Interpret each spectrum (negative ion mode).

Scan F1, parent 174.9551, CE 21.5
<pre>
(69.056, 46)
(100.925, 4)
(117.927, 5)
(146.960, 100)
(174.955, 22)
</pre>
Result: Reads as inorganic or metal-containing ion. This scan alone may not settle the call. Observed at 386 s.

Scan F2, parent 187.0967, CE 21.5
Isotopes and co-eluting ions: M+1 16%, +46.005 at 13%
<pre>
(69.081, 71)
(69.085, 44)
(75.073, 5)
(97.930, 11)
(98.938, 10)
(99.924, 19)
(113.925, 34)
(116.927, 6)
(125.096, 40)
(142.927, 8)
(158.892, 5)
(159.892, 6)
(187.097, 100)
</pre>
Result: Reads as inorganic or metal-containing ion. This scan alone may not settle the call. Observed at 388 s.

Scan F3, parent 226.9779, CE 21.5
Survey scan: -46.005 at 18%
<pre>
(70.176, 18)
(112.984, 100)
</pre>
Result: Reads as inorganic or metal-containing ion. This scan alone may not settle the call. Observed at 389 s.

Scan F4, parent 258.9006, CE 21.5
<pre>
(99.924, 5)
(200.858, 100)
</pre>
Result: Reads as inorganic or metal-containing ion. This scan alone may not settle the call. Observed at 389 s.

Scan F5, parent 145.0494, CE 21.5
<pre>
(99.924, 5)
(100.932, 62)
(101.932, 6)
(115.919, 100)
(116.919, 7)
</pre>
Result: Reads as inorganic or metal-containing ion. The spectrum may be mixed. Observed at 390 s.

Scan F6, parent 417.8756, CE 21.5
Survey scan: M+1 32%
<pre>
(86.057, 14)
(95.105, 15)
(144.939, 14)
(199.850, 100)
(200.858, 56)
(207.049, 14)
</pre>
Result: Reads as inorganic or metal-containing ion. Observed at 391 s.

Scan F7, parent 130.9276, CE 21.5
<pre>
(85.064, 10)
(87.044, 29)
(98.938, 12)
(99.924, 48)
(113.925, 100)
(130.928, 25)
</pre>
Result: Reads as inorganic or metal-containing ion. Observed at 391 s.

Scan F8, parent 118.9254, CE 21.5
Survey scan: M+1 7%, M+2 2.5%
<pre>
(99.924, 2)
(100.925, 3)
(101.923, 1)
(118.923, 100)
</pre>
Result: Reads as inorganic or metal-containing ion. Observed at 391 s.

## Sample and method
Organism or sample type: Solanum lycopersicum
Mass spectrometer: Thermo Q Exactive Plus Orbitrap
This injection: treatment: hypoxia (48 h waterlogging); strain: Moneymaker; method: C30 reversed phase, negative mode; material: roots; extract: isopropanol/chloroform/methanol lipid extraction; chromatography: Reversed phase; Thermo Accucore C30 (150 x 2.1mm,2.6um)
Project: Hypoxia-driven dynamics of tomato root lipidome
